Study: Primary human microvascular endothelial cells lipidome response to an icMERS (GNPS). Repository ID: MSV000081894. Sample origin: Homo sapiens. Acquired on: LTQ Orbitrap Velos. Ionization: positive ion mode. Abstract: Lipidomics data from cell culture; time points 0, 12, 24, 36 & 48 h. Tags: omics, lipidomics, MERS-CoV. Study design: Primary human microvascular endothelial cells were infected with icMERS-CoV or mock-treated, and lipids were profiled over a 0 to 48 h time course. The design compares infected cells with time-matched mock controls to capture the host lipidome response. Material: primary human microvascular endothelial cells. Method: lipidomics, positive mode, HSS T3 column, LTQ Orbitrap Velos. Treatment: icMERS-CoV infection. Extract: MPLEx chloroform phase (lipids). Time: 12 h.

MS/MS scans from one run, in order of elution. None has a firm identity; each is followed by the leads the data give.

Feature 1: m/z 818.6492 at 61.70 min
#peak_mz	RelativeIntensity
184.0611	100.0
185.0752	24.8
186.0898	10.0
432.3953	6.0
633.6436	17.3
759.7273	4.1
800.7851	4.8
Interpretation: Tentative composition C46H91NO8P+. The selected precursor is its M+2 isotope peak.

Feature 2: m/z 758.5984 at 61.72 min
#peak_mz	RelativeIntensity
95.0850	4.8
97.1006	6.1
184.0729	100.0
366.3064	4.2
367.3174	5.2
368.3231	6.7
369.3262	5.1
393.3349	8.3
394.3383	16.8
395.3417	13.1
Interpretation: Tentative composition C43H85NO7P+.
Fragment ions: 393.3349 C25H45O3+; 184.0729 C5H15NO4P+; 97.1006 C7H13+; 95.0850 C7H11+

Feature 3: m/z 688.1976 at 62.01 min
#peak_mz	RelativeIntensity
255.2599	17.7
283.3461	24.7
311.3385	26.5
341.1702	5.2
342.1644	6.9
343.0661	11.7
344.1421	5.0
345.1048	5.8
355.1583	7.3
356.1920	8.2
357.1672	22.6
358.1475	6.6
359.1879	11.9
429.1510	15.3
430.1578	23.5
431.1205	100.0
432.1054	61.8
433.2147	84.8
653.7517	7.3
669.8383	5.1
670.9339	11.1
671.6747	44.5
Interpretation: Ranked ion formulas (unconfirmed): C36H34NO13+, score 0.11. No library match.

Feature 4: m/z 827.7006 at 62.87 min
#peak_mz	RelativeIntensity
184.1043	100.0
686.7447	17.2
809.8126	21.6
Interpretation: Tentative composition C48H95N2O8+. This scan alone may not settle the call. Some main peaks are unassigned, so the spectrum may be mixed.

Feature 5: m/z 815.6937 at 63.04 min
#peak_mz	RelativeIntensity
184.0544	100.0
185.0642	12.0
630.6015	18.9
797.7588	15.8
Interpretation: Tentative composition C47H96N2O6P+. This scan alone may not settle the call. Some main peaks are unassigned, so the spectrum may be mixed.

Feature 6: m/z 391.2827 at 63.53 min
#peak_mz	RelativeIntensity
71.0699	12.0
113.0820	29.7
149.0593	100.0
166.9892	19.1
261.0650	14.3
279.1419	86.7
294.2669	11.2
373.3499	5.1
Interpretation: Tentative composition C24H39O4+.

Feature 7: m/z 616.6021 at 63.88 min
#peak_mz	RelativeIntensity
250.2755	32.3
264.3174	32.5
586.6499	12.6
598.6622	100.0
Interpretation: Composition C41H78NO2+; not identified further. This scan alone may not settle the call. Some main peaks are unassigned, so the spectrum may be mixed.

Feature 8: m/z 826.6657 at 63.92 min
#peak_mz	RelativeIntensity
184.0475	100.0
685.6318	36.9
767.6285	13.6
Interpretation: Tentative composition C48H93NO7P+. This scan alone may not settle the call. Some main peaks are unassigned, so the spectrum may be mixed.
